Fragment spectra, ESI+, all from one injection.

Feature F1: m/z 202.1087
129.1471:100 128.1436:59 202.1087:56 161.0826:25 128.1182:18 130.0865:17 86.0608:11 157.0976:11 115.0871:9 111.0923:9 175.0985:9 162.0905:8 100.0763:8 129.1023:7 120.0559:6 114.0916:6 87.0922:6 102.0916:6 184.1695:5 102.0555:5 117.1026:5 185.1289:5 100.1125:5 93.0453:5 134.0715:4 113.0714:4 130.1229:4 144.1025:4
The ion is C10H12N5+. This scan alone may not settle the call. Much of the strong signal is not assigned to this ion. RT 0.3 min.

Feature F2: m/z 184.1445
184.1446:100[C9H18N3O+ (precursor)] 167.1544:17 139.1232:17[C8H15N2+] 125.1076:14[C7H13N2+] 167.1179:11[C9H15N2O+] 111.0921:8[C6H11N2+] 113.1077:7[C6H13N2+] 166.1336:7 126.0918:6[C7H12NO+] 139.0865:6[C7H11N2O+] 97.0766:5[C5H9N2+] 141.1025:5[C7H13N2O+] 99.0922:5[C5H11N2+] 86.0971:5[C5H12N+] 84.0815:5[C5H10N+] 98.0971:4[C6H12N+] 156.1498:3[C8H18N3+] 112.1123:3[C7H14N+] 96.0812:3[C6H10N+] 112.0758:3[C6H10NO+] 100.1127:3[C6H14N+] 138.1022:3 86.0608:3[C4H8NO+] 125.0712:3[C6H9N2O+] 123.0922:3[C7H11N2+] 155.1181:3[C8H15N2O+] 100.0762:3[C5H10NO+] 112.0873:2[C5H10N3+]
C9H18N3O+; most likely C9H17N3O as [M+H]+. No structure assigned. RT 0.3 min.

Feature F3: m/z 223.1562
223.1569:100[C11H19N4O+ (precursor)] 181.1452:19[C9H17N4+] 196.1808:13 206.1284:11 196.1442:10 178.1340:9[C10H16N3+] 137.1074:9[C8H13N2+] 164.1183:9[C9H14N3+] 205.1696:9 125.1071:8[C7H13N2+] 111.0924:8[C6H11N2+] 152.1183:8[C8H14N3+] 123.0926:7[C7H11N2+] 97.0769:7[C5H9N2+] 165.1029:6[C9H13N2O+] 136.0877:6[C7H10N3+] 151.1237:6[C9H15N2+] 113.1083:6[C6H13N2+] 138.1034:6[C7H12N3+] 205.1470:5 109.0766:5[C6H9N2+] 150.1030:5[C8H12N3+] 124.0880:4[C6H10N3+] 178.0982:4[C9H12N3O+] 155.1188:4[C8H15N2O+] 95.0611:4[C5H7N2+] 83.0611:4[C4H7N2+] 151.0872:4[C8H11N2O+]
Tentative composition C11H19N4O+. RT 0.3 min.

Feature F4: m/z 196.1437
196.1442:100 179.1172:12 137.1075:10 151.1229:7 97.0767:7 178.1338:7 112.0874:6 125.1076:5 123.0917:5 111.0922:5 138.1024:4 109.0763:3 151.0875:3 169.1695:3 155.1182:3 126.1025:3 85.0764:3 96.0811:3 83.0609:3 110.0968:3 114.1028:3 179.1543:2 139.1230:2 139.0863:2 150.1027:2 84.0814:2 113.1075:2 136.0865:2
Precursor loses NH3 to 179.1172, H2O to 178.1338, CH3NO to 151.1229, C2H7N to 151.0875. Fragments with one fitting formula: 151.0875 C8H11N2O+, 150.1027 C8H12N3+, 139.1230 C8H15N2+, 137.1075 C8H13N2+, 125.1076 C7H13N2+, 123.0917 C7H11N2+, 114.1028 C5H12N3+, 113.1075 C6H13N2+, 112.0874 C5H10N3+, 111.0922 C6H11N2+, 110.0968 C7H12N+, 109.0763 C6H9N2+, 97.0767 C5H9N2+, 96.0811 C6H10N+, 85.0764 C4H9N2+, 84.0814 C5H10N+, 83.0609 C4H7N2+. Often a marker: 84.0814 (lysine or pipecolate immonium); isomers are possible. No confident formula. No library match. RT 0.3 min.

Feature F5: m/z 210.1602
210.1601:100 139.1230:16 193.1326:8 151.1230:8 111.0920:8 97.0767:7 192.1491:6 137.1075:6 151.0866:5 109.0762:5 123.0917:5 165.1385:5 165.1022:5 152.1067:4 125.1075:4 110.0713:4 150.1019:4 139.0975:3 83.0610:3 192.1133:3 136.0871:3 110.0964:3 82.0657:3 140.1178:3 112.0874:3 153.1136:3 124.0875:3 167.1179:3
Precursor loses H2O to 192.1491, CH3NO to 165.1385, C2H7N to 165.1022, C3H9N to 151.0866. Fragments with one fitting formula: 153.1136 C7H13N4+, 137.1075 C8H13N2+, 136.0871 C7H10N3+, 125.1075 C7H13N2+, 124.0875 C6H10N3+, 123.0917 C7H11N2+, 112.0874 C5H10N3+, 111.0920 C6H11N2+, 110.0964 C7H12N+, 110.0713 C5H8N3+, 109.0762 C6H9N2+, 97.0767 C5H9N2+, 83.0610 C4H7N2+, 82.0657 C5H8N+. Often a marker: 110.0713 (histidine immonium); isomers are possible. No confident formula. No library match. RT 0.3 min.

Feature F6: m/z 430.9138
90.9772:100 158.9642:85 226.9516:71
Likely salt cluster ion: C6H6O12Na7+. RT 0.4 min.

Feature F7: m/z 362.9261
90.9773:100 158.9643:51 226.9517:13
Likely salt cluster ion: C5H5O10Na6+. RT 0.4 min.

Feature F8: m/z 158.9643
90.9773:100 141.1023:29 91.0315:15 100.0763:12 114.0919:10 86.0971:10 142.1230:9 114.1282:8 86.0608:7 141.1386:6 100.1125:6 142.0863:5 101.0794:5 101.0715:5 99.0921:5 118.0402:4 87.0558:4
No confident formula. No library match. RT 0.4 min.

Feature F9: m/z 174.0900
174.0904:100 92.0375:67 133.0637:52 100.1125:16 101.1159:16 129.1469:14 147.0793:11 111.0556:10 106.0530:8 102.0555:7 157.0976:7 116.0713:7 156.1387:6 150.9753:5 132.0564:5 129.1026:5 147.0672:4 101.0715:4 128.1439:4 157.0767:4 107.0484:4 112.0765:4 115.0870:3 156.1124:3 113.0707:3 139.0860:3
Precursor loses HCN to 147.0793. Fragments with one fitting formula: 147.0672 C7H7N4+, 132.0564 C7H6N3+, 112.0765 C6H10NO+. No confident formula. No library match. RT 0.4 min.

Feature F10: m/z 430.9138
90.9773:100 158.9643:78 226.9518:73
Likely salt cluster ion: C6H6O12Na7+. RT 0.5 min.

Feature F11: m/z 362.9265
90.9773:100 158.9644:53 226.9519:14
Likely salt cluster ion: C5H5O10Na6+. RT 0.5 min.

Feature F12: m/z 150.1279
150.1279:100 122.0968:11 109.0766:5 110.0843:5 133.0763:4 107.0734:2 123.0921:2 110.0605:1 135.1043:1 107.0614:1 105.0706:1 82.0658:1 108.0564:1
The ion is C10H16N+. RT 0.7 min.

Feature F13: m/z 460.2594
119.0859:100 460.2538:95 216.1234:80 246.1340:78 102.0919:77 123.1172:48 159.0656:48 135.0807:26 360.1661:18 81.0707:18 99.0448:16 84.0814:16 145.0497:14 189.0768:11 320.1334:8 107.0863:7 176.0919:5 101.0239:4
Fragments with one fitting formula: 123.1172 C9H15+, 119.0859 C9H11+, 107.0863 C8H11+, 102.0919 C5H12NO+, 99.0448 C5H7O2+, 84.0814 C5H10N+, 81.0707 C6H9+. Often a marker: 84.0814 (lysine or pipecolate immonium); isomers are possible. No confident formula. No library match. RT 0.7 min.

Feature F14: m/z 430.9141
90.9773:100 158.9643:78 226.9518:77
Likely salt cluster ion: C6H6O12Na7+. RT 0.7 min.

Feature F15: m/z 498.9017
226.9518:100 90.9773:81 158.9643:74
Likely salt cluster ion: C7H3O10F6Na6+. RT 0.7 min.

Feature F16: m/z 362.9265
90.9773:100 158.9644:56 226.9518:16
Likely salt cluster ion: C5H5O10Na6+. RT 0.7 min.

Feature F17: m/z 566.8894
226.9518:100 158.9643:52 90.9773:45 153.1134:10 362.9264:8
Reads as inorganic or metal-containing ion. RT 0.7 min.

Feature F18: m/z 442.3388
117.0915:100[C6H13O2+] 175.1332:42[C9H19O3+] 119.0859:18[C9H11+] 233.1748:14 115.0758:12[C6H11O2+] 425.3122:12[C21H45O8+] 251.1855:7[C12H27O5+] 101.0967:4[C6H13O+]
[M+NH4]+ of C21H44O8; probably PPG (7), CC(O)COC(C)COC(C)COC(C)COC(C)COC(C)COC(C)CO or a near isomer. RT 0.8 min.
Structure candidates for C21H44O8 [M+NH4]+, most likely first: PPG (7), CC(O)COC(C)COC(C)COC(C)COC(C)COC(C)COC(C)CO, p=0.38; CC(O)COCC(C)OCC(C)OCC(C)OCC(C)OCC(C)OCC(C)O, p=0.04; other, p=0.58

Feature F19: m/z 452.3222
155.0704:100[C8H11O3+] 89.0603:89[C4H9O2+] 163.1330:87[C8H19O3+ (*OCCOCCOCCCC)] 145.1225:62[C8H17O2+ (*CCOCCOCCCC)] 317.1962:48 217.1074:33[C10H17O5+] 255.1593:22 107.0708:18[C4H11O3+] 111.0445:17[C6H7O2+] 157.0861:17[C8H13O3+] 173.0811:16[C8H13O4+] 261.1335:11 101.0967:10[C6H13O+ (*CCOCCCC)] 273.1698:9
[M+NH4]+ of C22H42O8, probably Bis[2-(2-butoxyethoxy)ethyl] hexandioate, CCCCOCCOCCOC(=O)CCCCC(=O)OCCOCCOCCCC. RT 0.8 min.
Structure candidates for C22H42O8 [M+NH4]+, most likely first: Bis[2-(2-butoxyethoxy)ethyl] hexandioate, CCCCOCCOCCOC(=O)CCCCC(=O)OCCOCCOCCCC, p=0.71; bis[2-(2-butoxyethoxy)ethyl] 2-propylpropanedioate, CCCCOCCOCCOC(=O)C(CCC)C(=O)OCCOCCOCCCC, p=0.03; other, p=0.26

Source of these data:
Mass spectrometer: Q Exactive
Run type: blank
Method: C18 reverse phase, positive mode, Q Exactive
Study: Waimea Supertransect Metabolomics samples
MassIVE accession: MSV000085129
